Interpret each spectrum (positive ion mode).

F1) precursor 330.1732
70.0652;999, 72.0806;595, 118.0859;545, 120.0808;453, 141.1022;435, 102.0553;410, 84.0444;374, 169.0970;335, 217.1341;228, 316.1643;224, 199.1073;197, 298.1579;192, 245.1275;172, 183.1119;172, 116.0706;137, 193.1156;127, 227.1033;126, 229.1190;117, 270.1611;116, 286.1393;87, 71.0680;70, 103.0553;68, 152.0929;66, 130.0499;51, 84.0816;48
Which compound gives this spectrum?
Fragments with one fitting formula: 152.0929 C6H10N5+, 141.1022 C7H13N2O+, 130.0499 C5H8NO3+, 120.0808 C8H10N+, 118.0859 C5H12NO2+, 116.0706 C5H10NO2+, 102.0553 C4H8NO2+, 84.0444 C4H6NO+, 72.0806 C4H10N+, 70.0652 C4H8N+. Possible markers: 120.0808 (phenylalanine immonium), 84.0444 (glutamate or glutamine fragment), 70.0652 (proline immonium). Candidate ion formulas, none certain: C16H28NO4S+, score 0.36. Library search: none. It comes off at 5.3 min.

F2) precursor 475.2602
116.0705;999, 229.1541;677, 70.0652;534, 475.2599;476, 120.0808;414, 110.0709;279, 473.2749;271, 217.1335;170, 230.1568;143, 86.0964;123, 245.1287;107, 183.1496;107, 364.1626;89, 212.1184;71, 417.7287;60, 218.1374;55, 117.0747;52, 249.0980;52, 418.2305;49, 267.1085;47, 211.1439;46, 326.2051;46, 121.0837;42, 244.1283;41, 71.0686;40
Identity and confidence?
Fragments with one fitting formula: 120.0808 C8H10N+, 116.0705 C5H10NO2+, 110.0709 C5H8N3+, 86.0964 C5H12N+, 70.0652 C4H8N+. Possible markers: 120.0808 (phenylalanine immonium), 110.0709 (histidine immonium), 70.0652 (proline immonium). No formula scored well. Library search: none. It comes off at 5.7 min.

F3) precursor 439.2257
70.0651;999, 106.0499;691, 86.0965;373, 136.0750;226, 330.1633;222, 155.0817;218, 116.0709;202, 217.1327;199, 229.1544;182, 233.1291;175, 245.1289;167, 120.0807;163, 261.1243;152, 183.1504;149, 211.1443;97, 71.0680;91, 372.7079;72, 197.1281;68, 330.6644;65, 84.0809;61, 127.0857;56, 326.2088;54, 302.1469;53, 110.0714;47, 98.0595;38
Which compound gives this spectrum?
Fragments with one fitting formula: 155.0817 C7H11N2O2+, 120.0807 C8H10N+, 116.0709 C5H10NO2+, 106.0499 C3H8NO3+, 86.0965 C5H12N+, 84.0809 C5H10N+, 70.0651 C4H8N+. Possible markers: 120.0807 (phenylalanine immonium), 86.0965 (leucine or isoleucine immonium), 70.0651 (proline immonium). No formula scored well. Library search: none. It comes off at 5.7 min.

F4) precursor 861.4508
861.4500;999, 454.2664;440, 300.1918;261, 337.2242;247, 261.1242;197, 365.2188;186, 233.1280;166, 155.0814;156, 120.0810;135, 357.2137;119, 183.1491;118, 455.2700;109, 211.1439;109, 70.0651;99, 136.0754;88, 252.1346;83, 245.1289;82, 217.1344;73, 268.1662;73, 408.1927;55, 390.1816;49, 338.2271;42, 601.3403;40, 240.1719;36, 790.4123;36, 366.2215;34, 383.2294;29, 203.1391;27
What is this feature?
Tentative composition C44H61N8O10+. It comes off at 6.0 min.
Assigned peaks: m/z 70.0651 C4H8N+; m/z 120.0810 C8H10N+; m/z 136.0754 C8H10NO+; m/z 155.0814 C7H11N2O2+; m/z 183.1491 C10H19N2O+; m/z 203.1391 C9H19N2O3+; m/z 211.1439 C11H19N2O2+; m/z 217.1344 C13H17N2O+; m/z 233.1280 C13H17N2O2+; m/z 245.1289 C14H17N2O2+; m/z 252.1346 C12H18N3O3+; m/z 261.1242 C14H17N2O3+; m/z 268.1662 C13H22N3O3+; m/z 337.2242 C17H29N4O3+; m/z 454.2664 C21H36N5O6+; m/z 790.4123 C41H56N7O9+; m/z 861.4500 C44H61N8O10+ (precursor)

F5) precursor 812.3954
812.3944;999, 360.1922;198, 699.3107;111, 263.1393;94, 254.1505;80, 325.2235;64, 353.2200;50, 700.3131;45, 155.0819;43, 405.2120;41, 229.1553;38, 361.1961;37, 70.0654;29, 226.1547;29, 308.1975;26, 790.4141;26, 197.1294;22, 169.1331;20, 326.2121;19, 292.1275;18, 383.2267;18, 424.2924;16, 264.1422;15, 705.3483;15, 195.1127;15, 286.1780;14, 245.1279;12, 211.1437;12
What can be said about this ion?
[M+Na]+ of C41H55N7O9; a weak lead is CCC(C)C(NC(=O)C1CCCN1C(=O)CNC(=O)C1CCCN1C(=O)C(Cc1ccccc1)NC(=O)C1CCCN1C(=O)C(N)Cc1ccc(O)cc1)C(=O)O or something close to it. Another ion of the same compound would help confirm this. It comes off at 6.2 min.
Assigned peaks: m/z 70.0654 C4H8N+; m/z 155.0819 C7H11N2O2+; m/z 169.1331 C9H17N2O+; m/z 195.1127 C10H15N2O2+; m/z 211.1437 C11H19N2O2+; m/z 226.1547 C11H20N3O2+; m/z 245.1279 C14H17N2O2+; m/z 263.1393 C14H19N2O3+; m/z 325.2235 C16H29N4O3+; m/z 326.2121 C21H28NO2+; m/z 353.2200 C20H30N2NaO2+; m/z 812.3944 C41H55N7NaO9+ (precursor)

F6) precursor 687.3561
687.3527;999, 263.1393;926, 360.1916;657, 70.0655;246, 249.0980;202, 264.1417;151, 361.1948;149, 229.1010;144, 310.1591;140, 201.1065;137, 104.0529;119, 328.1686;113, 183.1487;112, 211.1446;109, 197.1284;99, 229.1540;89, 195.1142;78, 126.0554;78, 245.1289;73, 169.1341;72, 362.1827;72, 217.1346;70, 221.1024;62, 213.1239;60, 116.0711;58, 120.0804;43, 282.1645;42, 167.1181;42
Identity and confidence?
Fragments with one fitting formula: 126.0554 C6H8NO2+, 116.0711 C5H10NO2+, 70.0655 C4H8N+. Possible markers: 70.0655 (proline immonium). No formula scored well. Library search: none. It comes off at 5.8 min.

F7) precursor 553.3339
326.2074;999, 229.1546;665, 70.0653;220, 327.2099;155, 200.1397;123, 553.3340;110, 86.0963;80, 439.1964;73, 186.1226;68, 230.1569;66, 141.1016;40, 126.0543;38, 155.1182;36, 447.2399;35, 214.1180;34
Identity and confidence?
[M+H]+ of C26H44N6O7; a weak lead is CCC(C)C(NC(=O)C(N)CC(N)=O)C(=O)N1CCCC1C(=O)N1CCCC1C(=O)NC(CC(C)C)C(=O)O or something close to it. Likely class: Polypeptides. It comes off at 5.4 min.
Assigned peaks: m/z 70.0653 C4H8N+; m/z 86.0963 C5H12N+; m/z 200.1397 C9H18N3O2+; m/z 229.1546 C11H21N2O3+; m/z 326.2074 C16H28N3O4+; m/z 553.3340 C26H45N6O7+ (precursor)
Ranked candidates for C26H44N6O7 [M+H]+: CCC(C)C(NC(=O)C(N)CC(N)=O)C(=O)N1CCCC1C(=O)N1CCCC1C(=O)NC(CC(C)C)C(=O)O: 30%; CCC(C)C(NC(=O)C1CCCN1C(=O)C1CCCN1C(=O)C(NC(=O)C(N)CC(N)=O)C(C)CC)C(=O)O (in silico): 10%; something else: 60%

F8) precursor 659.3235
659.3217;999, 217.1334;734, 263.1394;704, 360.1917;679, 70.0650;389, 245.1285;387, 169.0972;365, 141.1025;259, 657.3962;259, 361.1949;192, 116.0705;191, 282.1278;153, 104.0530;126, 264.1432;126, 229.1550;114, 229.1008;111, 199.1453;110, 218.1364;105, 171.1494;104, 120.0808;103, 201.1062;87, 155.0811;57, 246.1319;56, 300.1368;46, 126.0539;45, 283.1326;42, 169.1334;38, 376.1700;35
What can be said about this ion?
Fragments with one fitting formula: 171.1494 C9H19N2O+, 169.1334 C9H17N2O+, 169.0972 C8H13N2O2+, 155.0811 C7H11N2O2+, 141.1025 C7H13N2O+, 120.0808 C8H10N+, 116.0705 C5H10NO2+, 70.0650 C4H8N+. Possible markers: 70.0650 (proline immonium). No formula scored well. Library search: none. It comes off at 5.6 min.

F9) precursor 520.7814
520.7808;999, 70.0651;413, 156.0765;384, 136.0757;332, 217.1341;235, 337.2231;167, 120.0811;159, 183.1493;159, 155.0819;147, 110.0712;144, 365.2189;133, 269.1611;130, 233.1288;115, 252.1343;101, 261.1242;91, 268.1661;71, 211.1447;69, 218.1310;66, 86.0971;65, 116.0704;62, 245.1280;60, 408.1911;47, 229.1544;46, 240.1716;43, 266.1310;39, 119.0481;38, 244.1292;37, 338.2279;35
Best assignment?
Fragments with one fitting formula: 156.0765 C6H10N3O2+, 155.0819 C7H11N2O2+, 136.0757 C8H10NO+, 120.0811 C8H10N+, 116.0704 C5H10NO2+, 110.0712 C5H8N3+, 70.0651 C4H8N+. Possible markers: 136.0757 (tyrosine immonium), 120.0811 (phenylalanine immonium), 110.0712 (histidine immonium). No formula scored well. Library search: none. It comes off at 5.7 min.

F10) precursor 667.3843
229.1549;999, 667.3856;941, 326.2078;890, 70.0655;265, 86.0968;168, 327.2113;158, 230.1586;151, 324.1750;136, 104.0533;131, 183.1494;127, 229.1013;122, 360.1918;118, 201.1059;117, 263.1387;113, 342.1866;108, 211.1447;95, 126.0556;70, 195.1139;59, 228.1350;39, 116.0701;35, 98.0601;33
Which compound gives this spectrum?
Fragments with one fitting formula: 86.0968 C5H12N+, 70.0655 C4H8N+. Possible markers: 86.0968 (leucine or isoleucine immonium), 70.0655 (proline immonium). No formula scored well. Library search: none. It comes off at 6.0 min.

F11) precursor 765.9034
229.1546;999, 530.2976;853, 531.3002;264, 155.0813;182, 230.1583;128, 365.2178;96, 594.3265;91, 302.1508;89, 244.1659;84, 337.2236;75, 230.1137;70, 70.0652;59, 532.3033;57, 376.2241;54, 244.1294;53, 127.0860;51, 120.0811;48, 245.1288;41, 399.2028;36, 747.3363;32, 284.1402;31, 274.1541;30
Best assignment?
Fragments with one fitting formula: 155.0813 C7H11N2O2+, 70.0652 C4H8N+. No formula scored well. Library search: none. It comes off at 5.7 min.

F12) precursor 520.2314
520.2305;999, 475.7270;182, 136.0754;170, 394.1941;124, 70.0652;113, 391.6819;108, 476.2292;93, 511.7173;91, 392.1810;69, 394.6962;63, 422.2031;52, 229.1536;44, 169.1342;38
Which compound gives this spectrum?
Fragments with one fitting formula: 136.0754 C8H10NO+, 70.0652 C4H8N+. Possible markers: 136.0754 (tyrosine immonium), 70.0652 (proline immonium). No formula scored well. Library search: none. It comes off at 5.8 min.

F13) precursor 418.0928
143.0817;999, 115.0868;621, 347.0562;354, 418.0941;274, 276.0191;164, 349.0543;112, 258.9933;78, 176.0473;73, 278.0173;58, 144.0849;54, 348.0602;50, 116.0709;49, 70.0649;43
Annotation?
Fragments with one fitting formula: 143.0817 C6H11N2O2+, 115.0868 C5H11N2O+. No formula scored well. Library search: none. It comes off at 5.6 min.

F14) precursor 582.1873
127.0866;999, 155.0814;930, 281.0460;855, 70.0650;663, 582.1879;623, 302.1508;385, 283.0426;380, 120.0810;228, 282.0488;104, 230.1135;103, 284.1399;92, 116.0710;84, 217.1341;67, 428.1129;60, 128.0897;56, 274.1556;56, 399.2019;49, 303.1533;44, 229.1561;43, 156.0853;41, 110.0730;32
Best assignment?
Fragments with one fitting formula: 155.0814 C7H11N2O2+, 127.0866 C6H11N2O+, 120.0810 C8H10N+, 116.0710 C5H10NO2+, 70.0650 C4H8N+. Possible markers: 120.0810 (phenylalanine immonium), 70.0650 (proline immonium). Candidate ion formulas, none certain: C27H33N3NaO8S+, score 0.15. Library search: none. It comes off at 5.9 min.

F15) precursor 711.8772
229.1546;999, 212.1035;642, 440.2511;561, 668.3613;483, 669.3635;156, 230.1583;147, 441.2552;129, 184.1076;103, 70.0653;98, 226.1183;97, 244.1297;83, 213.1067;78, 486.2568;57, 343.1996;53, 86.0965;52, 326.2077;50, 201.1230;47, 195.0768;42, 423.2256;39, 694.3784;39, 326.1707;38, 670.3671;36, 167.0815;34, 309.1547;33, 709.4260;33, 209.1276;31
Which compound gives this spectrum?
Fragments with one fitting formula: 86.0965 C5H12N+, 70.0653 C4H8N+. No formula scored well. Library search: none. It comes off at 5.0 min.

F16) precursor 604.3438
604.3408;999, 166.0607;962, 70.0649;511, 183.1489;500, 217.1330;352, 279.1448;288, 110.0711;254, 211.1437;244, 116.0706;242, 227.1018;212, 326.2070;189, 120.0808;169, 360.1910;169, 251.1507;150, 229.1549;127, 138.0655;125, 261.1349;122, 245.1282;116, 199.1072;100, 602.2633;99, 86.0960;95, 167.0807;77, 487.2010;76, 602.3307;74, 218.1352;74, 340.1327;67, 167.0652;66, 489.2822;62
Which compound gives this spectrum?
Fragments with one fitting formula: 138.0655 C6H8N3O+, 120.0808 C8H10N+, 116.0706 C5H10NO2+, 110.0711 C5H8N3+, 86.0960 C5H12N+, 70.0649 C4H8N+. Possible markers: 120.0808 (phenylalanine immonium), 110.0711 (histidine immonium), 70.0649 (proline immonium). No formula scored well. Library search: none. It comes off at 5.7 min.

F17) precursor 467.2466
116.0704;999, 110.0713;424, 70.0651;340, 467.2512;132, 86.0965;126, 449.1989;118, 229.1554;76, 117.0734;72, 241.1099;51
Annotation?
Candidate ion formulas, none certain: C26H35N4O2S+, score 0.59; C20H36N4NaO7+, score 0.13. The first would be C26H34N4O2S as [M+H]+. If C26H35N4O2S+: fragment formulas: 116.0704 C5H10NO2+, 110.0713 C5H8N3+, 86.0965 C5H12N+, 70.0651 C4H8N+. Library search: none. It comes off at 5.7 min.

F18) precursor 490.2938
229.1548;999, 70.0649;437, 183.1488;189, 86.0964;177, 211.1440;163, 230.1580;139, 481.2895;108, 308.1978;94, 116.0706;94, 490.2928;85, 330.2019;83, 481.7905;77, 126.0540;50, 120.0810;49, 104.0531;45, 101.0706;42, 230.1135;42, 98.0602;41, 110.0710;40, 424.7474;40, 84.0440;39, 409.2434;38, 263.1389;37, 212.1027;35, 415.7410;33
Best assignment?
Fragments with one fitting formula: 116.0706 C5H10NO2+, 86.0964 C5H12N+, 70.0649 C4H8N+. Possible markers: 86.0964 (leucine or isoleucine immonium), 70.0649 (proline immonium). Candidate ion formulas, none certain: C23H44N3O6S+, score 0.48. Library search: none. It comes off at 5.7 min.

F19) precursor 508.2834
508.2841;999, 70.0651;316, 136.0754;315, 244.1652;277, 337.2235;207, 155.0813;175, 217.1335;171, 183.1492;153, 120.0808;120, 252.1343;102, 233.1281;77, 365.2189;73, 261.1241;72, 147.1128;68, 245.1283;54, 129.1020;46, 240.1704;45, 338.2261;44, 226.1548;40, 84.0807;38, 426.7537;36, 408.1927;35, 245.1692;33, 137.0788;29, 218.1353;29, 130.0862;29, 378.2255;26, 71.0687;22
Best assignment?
Fragments with one fitting formula: 155.0813 C7H11N2O2+, 147.1128 C6H15N2O2+, 136.0754 C8H10NO+, 130.0862 C6H12NO2+, 129.1020 C6H13N2O+, 120.0808 C8H10N+, 84.0807 C5H10N+, 70.0651 C4H8N+. Possible markers: 136.0754 (tyrosine immonium), 120.0808 (phenylalanine immonium), 70.0651 (proline immonium). Candidate ion formulas, none certain: C26H42N3O5S+, score 0.45. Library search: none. It comes off at 5.3 min.

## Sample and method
Organism: Burkholderia
Acquired on: impact
This injection: strain: Burkholderia multivorans CF-1; extract: solid-phase extraction; time: 24 h; medium: LB
Dataset: Burkholderia trimethoprim LB
Keywords: Burkholderia, Trimethoprim
